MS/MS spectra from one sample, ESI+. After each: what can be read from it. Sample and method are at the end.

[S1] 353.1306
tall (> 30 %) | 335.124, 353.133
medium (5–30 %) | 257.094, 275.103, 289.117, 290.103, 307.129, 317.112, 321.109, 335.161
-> Probably not a sample metabolite as such: calcium adduct ion, CaC16H26N2O2Cl+. This scan alone may not settle the call. (p = 0.68). tR 2.7 min.

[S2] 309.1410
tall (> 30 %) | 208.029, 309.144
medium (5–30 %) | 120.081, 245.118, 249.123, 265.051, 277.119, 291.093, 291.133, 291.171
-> Ion formula probably C13H22N2NaO5+. This scan alone may not settle the call. tR 2.8 min.

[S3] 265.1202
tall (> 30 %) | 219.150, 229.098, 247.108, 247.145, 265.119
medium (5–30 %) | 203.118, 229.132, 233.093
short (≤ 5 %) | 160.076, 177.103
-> Ion formula C13H17N2O4+; adduct and structure open. (p = 0.99). tR 2.5 min.
Assigned peaks: 265.119: C13H17N2O4+ precursor; 247.108: C13H15N2O3+ (H2O lost); 233.093: C12H13N2O3+ (CH4O lost); 229.098: C13H13N2O2+ (2 H2O lost); 203.118: C12H15N2O+ (CH2O3 lost)

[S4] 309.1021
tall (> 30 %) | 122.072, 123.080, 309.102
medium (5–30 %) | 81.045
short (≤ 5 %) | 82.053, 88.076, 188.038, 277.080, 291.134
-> Ion formula probably C13H17N4O3S+. (p = 0.66). tR 2.4 min.
Possible structures (probability): cycotiamine, CC(=C1CCOC(=O)S1)N(C=O)Cc1cnc(C)nc1N as [M+H]+ 30%; Cc1ncc(C[n+]2csc(CCOC(=O)O)c2C)c(N)n1 as [M]+ (in silico) 6%; none of these 64%
Assigned peaks: 309.102: C13H17N4O3S+ precursor; 123.080: C6H9N3+•; 122.072: C6H8N3+ (C7H9NO3S lost); 81.045: C4H5N2+

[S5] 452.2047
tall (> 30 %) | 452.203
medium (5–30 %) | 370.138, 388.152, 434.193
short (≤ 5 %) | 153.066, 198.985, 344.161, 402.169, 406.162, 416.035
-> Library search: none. Ranked ion formulas (unconfirmed): C21H30N3O8+ (score 0.17, explains 82%). tR 2.4 min.

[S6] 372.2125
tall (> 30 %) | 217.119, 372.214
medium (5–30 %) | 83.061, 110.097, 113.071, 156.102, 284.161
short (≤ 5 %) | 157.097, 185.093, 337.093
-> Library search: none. Ranked ion formulas (unconfirmed): C17H30N3O6+ (score 0.18, explains 77%). Fragments with one fitting formula: 113.071 C5H9N2O+, 110.097 C7H12N+, 83.061 C4H7N2+. tR 2.7 min.

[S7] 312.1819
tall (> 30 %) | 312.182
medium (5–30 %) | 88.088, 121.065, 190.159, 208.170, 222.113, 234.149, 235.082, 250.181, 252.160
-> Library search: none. Formula: undetermined. Fragments with one fitting formula: 88.088 C3H10N3+. tR 2.8 min.

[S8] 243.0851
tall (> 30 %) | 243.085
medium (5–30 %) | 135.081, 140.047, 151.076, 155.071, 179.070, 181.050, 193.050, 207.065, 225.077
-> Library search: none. Formula: undetermined. Neutral losses: 2 H2O to 207.065, CH2O2 + H2O to 179.070. tR 2.6 min.

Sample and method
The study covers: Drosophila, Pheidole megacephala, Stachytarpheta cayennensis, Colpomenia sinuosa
MS platform: Q Exactive
Preparation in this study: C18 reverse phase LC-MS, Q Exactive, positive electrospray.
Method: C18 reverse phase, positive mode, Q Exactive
Latitude and longitude as deposited: 21.63 N, 158.04 W
Extract: methanol (100%)
Material: seawater dissolved organic matter
Study: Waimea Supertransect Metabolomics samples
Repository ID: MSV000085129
